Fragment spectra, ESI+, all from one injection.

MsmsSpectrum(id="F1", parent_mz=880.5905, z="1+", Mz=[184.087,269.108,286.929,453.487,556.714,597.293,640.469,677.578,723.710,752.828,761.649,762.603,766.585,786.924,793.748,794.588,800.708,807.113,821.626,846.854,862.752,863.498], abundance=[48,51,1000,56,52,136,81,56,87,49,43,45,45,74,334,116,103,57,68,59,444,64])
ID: Tentative composition C45H87NO13P+. Retention 49.5 min.

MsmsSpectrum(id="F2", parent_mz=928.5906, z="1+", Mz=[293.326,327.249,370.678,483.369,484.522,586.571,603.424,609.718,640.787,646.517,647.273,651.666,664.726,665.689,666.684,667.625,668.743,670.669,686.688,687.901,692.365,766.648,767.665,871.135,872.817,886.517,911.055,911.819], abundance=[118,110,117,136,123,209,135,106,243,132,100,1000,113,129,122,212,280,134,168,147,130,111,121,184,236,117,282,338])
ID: Tentative composition C49H87NO13P+. Some main peaks are unassigned, so the spectrum may be mixed. Retention 49.7 min.

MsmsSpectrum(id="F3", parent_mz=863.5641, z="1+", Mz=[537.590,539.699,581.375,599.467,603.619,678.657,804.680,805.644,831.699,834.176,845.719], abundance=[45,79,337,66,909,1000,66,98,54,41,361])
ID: Tentative composition C45H84O13P+. Some main peaks are unassigned, so the spectrum may be mixed. Retention 49.7 min.

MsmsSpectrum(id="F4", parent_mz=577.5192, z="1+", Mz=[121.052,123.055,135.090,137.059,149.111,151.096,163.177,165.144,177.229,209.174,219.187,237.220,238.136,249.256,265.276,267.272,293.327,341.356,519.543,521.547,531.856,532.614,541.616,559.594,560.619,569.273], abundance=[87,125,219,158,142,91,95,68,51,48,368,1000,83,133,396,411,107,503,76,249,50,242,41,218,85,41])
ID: Composition C37H69O4+; not identified further. A better scan would help confirm this. Retention 49.8 min.

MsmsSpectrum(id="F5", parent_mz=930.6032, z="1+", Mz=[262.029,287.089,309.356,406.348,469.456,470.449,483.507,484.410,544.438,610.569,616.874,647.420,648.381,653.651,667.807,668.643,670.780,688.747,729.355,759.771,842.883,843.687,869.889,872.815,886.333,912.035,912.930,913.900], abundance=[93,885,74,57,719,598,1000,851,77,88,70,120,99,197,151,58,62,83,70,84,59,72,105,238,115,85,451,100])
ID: Tentative composition C49H89NO13P+. Another ion of the same compound would help confirm this. Retention 49.8 min.
Annotated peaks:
  m/z 287.089 C9H20O8P+
  m/z 406.348 C29H44N+
  m/z 544.438 C34H58NO4+

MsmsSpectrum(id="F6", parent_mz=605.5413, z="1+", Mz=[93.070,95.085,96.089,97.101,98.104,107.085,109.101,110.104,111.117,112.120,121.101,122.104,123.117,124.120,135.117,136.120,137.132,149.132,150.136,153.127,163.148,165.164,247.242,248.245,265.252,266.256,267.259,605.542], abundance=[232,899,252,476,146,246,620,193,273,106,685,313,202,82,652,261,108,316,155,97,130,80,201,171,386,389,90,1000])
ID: Small ions: 165.164 C12H21+, 163.148 C12H19+, 153.127 C10H17O+, 149.132 C11H17+, 137.132 C10H17+, 135.117 C10H15+, 123.117 C9H15+, 121.101 C9H13+, 111.117 C8H15+, 109.101 C8H13+, 107.085 C8H11+, 97.101 C7H13+, 95.085 C7H11+, 93.070 C7H9+. Retention 49.8 min.

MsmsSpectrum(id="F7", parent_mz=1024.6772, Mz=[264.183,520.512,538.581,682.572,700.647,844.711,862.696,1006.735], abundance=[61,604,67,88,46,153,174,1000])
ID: Tentative composition C52H98NO18+. Some main peaks are unassigned, so the spectrum may be mixed. Retention 49.9 min.

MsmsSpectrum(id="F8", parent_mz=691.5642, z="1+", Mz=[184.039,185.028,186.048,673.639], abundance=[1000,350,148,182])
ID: Tentative composition C38H78N2O6P+. The selected precursor is its M+2 isotope peak. Retention 49.9 min.

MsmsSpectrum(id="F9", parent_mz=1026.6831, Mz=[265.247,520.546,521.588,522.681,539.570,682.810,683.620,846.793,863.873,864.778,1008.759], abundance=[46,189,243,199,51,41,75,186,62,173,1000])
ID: Tentative composition C52H98NO18+. The selected precursor is its M+2 isotope peak. Retention 49.9 min.

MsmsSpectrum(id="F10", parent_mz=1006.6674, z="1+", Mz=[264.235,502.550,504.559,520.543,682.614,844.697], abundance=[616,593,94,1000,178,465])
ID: Composition C52H96NO17+; not identified further. A better scan would help confirm this. Some main peaks are unassigned, so the spectrum may be mixed. Retention 50.1 min.

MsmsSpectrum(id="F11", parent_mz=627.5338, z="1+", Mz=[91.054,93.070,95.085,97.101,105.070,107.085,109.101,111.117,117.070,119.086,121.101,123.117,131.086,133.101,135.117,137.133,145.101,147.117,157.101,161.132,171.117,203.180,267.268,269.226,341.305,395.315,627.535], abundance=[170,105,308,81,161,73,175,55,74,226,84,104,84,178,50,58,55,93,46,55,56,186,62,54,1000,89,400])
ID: Tentative composition C41H71O4+. Retention 50.3 min.
Annotated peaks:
  m/z 91.054 C7H7+
  m/z 93.070 C7H9+
  m/z 95.085 C7H11+
  m/z 97.101 C7H13+
  m/z 105.070 C8H9+
  m/z 107.085 C8H11+
  m/z 109.101 C8H13+
  m/z 111.117 C8H15+
  m/z 117.070 C9H9+
  m/z 119.086 C9H11+
  m/z 121.101 C9H13+
  m/z 123.117 C9H15+
  m/z 131.086 C10H11+
  m/z 133.101 C10H13+
  m/z 135.117 C10H15+
  m/z 137.133 C10H17+
  m/z 145.101 C11H13+
  m/z 147.117 C11H15+
  m/z 157.101 C12H13+
  m/z 161.132 C12H17+
  m/z 171.117 C13H15+
  m/z 203.180 C15H23+
  m/z 267.268 C18H35O+
  m/z 269.226 C20H29+
  m/z 341.305 C21H41O3+
  m/z 395.315 C24H43O4+
  m/z 627.535 C41H71O4+ precursor

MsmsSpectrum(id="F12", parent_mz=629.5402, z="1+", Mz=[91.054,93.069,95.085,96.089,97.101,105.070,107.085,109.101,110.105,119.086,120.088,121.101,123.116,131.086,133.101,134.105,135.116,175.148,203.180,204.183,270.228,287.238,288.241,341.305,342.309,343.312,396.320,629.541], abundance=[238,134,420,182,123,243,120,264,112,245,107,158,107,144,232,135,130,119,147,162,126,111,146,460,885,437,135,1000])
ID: Tentative composition C41H71O4+. Class: Glycerolipids. The selected precursor is its M+2 isotope peak. Retention 50.3 min.

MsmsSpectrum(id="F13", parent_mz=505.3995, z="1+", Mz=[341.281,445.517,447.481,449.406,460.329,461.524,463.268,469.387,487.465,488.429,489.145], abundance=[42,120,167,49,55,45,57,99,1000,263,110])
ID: Composition C30H53N2O4+; not identified further. A better scan would help confirm this. Retention 50.4 min.

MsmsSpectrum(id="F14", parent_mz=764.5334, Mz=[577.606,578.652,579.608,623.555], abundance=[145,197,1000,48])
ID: Tentative composition C40H77NO10P+. The selected precursor is its M+2 isotope peak. Retention 50.6 min.

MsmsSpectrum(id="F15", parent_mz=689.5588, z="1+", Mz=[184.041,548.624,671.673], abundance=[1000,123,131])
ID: Composition C38H78N2O6P+; not identified further. A better scan would help confirm this. Retention 50.6 min.

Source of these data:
Organism: Homo sapiens
Mass spectrometer: LTQ Orbitrap Velos
Study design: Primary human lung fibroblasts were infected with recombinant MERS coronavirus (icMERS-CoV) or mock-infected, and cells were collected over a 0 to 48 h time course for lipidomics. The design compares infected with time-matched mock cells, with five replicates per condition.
Sample: material: primary lung fibroblasts; method: lipidomics LC-MS/MS, positive mode, HSS T3, LTQ Orbitrap Velos; time: 48 h; treatment: mock infection (no virus)
Study: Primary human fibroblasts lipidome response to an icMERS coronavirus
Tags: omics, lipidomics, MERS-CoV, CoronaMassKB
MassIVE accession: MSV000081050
